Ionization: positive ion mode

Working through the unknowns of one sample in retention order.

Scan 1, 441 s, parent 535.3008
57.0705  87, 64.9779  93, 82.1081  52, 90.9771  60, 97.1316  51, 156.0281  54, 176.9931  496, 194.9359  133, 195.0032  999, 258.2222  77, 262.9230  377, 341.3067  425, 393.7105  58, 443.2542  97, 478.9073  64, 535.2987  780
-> A weak lead: LPG 18:0, C24H49O9P, [M+Na]+. Another ion of the same compound would help confirm this. (p = 0.66)

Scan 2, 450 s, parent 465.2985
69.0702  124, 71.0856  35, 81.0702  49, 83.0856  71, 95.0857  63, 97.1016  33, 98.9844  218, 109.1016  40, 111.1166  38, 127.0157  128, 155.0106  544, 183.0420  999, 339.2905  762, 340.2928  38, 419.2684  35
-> [M+H]+ of C23H45O7P; a weak lead is CCCCCCCCC=CCCCCCCCC(=O)OCC(O)COP(=O)(O)OCC or something close to it. Class: Glycerophospholipids. (p = 0.51).
Ranked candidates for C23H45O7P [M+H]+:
- CCCCCCCCC=CCCCCCCCC(=O)OCC(O)COP(=O)(O)OCC 51%
- CCCCCCCCC=CCCCCCCCC(=O)OCC(O)COP(=O)(OC)OC 10%
- none of these 39%

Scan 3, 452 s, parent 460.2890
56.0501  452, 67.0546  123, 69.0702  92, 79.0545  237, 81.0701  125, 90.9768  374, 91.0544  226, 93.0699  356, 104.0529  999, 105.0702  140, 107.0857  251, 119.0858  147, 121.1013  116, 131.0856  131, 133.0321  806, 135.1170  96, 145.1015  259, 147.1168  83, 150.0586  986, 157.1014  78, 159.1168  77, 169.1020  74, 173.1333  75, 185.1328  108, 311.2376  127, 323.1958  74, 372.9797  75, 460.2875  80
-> A weak lead: FA 22:6 amide of methionine, C27H41NO3S, [M+H]+. (p = 0.66)

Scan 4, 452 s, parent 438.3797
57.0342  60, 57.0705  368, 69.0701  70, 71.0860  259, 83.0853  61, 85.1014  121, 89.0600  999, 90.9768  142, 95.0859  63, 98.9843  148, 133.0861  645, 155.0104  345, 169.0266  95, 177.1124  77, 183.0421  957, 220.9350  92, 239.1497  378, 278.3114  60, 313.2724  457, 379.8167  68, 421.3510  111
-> [M+NH4]+ of C23H48O6; a weak lead is 2-[2-[2-[2-(2-tridecoxyethoxy)ethoxy]ethoxy]ethoxy]ethanol, CCCCCCCCCCCCCOCCOCCOCCOCCOCCO or something close to it. (p = 0.51).
Ranked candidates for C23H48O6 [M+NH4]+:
- 2-[2-[2-[2-(2-tridecoxyethoxy)ethoxy]ethoxy]ethoxy]ethanol, CCCCCCCCCCCCCOCCOCCOCCOCCOCCO 51%
- none of these 49%

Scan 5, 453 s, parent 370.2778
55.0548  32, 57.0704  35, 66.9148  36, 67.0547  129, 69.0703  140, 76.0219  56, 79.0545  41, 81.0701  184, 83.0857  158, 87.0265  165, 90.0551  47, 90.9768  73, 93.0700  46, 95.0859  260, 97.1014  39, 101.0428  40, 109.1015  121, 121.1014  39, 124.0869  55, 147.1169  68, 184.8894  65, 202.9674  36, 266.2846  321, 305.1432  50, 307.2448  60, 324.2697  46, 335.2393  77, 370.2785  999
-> By mass alone: 147.1169 C11H15+, 124.0869 C6H10N3+, 109.1015 C8H13+, 95.0859 C7H11+, 83.0857 C6H11+, 81.0701 C6H9+, 69.0703 C5H9+, 67.0547 C5H7+. Tentative formulas, best first: C21H40NO2S+ (score 0.38, explains 81%).

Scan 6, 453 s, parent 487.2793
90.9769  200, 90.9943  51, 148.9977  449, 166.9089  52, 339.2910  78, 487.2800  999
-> [M+Na]+ of C23H45O7P; a weak lead is CCCCCCCCC=CCCCCCCCC(=O)OCC(O)COP(=O)(O)OCC or something close to it. Class: Glycerophospholipids. (p = 0.52).
Ranked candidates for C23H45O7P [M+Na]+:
- CCCCCCCCC=CCCCCCCCC(=O)OCC(O)COP(=O)(O)OCC 52%
- CCCCCCCCCCCCCCCC=CC(=O)OCC(O)COP(=O)(O)OCC 6%
- CCCCCCCCC=CCCCCCCCC(=O)OCC(O)COP(=O)(OC)OC 5%
- none of these 37%

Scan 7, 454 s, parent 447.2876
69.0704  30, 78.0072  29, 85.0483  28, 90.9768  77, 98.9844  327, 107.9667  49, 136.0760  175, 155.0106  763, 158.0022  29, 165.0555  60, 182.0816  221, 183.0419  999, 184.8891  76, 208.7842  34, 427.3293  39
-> Tentative composition C23H44O6P+. Another ion of the same compound would help confirm this. (p = 0.88)

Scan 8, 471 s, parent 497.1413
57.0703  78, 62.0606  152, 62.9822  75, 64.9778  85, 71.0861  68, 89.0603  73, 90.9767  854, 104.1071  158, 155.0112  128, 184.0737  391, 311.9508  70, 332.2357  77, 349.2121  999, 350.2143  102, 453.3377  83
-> By mass alone: 104.1071 C5H14NO+, 89.0603 C4H9O2+, 71.0861 C5H11+, 62.0606 C2H8NO+, 57.0703 C4H9+. Often a marker: 104.1071 (choline); isomers are possible.

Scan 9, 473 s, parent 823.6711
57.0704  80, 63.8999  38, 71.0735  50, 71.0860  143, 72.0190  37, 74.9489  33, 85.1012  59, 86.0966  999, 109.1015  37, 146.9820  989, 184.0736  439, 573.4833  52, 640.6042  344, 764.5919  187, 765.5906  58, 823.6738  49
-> Tentative composition C46H93N2NaO6P+. (p = 0.58)

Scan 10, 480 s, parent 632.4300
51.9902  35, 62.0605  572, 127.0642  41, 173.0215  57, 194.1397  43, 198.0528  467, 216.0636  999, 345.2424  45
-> By mass alone: 62.0605 C2H8NO+. Tentative formulas, best first: C33H63NO8P+ (score 0.48, explains 89%); C32H62N3O7S+ (score 0.14, explains 89%).

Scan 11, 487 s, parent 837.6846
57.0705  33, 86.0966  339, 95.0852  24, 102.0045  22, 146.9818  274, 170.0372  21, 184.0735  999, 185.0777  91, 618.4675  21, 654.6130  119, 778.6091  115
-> Tentative composition C47H95N2NaO6P+. A better scan would help confirm this. (p = 0.67)

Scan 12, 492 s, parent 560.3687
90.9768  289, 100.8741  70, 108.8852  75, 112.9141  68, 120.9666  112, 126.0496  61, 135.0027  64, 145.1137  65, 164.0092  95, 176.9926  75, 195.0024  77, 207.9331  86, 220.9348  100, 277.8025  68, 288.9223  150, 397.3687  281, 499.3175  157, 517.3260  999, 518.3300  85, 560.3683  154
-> A weak lead: LPE 22:0, C27H56NO7P, [M+Na]+. Another ion of the same compound would help confirm this. (p = 0.54)

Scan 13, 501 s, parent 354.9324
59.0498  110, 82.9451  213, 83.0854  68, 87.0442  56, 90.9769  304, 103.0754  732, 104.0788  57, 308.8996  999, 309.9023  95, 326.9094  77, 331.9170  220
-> Likely inorganic or metal-containing ion. (p = 0.80)

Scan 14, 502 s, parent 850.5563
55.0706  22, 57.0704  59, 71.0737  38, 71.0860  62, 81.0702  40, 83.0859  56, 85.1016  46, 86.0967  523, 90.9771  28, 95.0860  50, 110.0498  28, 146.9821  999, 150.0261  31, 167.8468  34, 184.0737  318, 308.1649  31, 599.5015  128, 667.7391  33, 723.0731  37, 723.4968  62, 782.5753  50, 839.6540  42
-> By mass alone: 86.0967 C5H12N+, 83.0859 C6H11+, 71.0860 C5H11+, 57.0704 C4H9+.

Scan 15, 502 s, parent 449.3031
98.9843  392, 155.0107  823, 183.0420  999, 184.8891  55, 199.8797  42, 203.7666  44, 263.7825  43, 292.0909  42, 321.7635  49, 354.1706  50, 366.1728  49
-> Tentative composition C23H46O6P+. Another ion of the same compound would help confirm this. (p = 0.89)

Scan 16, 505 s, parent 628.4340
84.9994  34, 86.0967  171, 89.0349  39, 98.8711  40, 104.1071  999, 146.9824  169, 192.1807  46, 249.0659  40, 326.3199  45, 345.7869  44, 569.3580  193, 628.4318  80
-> Likely the lipid LPC 24:1 (C32H64NO7P, [M+Na]+). (p = 0.89)

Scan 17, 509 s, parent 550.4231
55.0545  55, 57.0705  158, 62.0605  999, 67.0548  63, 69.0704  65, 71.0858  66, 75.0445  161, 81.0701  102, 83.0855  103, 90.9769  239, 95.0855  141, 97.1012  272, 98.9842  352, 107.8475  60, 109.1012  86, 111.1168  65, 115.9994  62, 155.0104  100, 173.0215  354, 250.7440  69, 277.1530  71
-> A weak lead: LPE O-24:1, C29H60NO6P, [M+H]+. (p = 0.67)

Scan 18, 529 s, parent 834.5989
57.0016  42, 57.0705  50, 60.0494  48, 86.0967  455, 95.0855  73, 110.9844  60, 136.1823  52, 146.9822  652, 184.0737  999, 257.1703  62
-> Tentative composition C46H86NNaO8P+. Class: Glycerophospholipids. (p = 0.63)
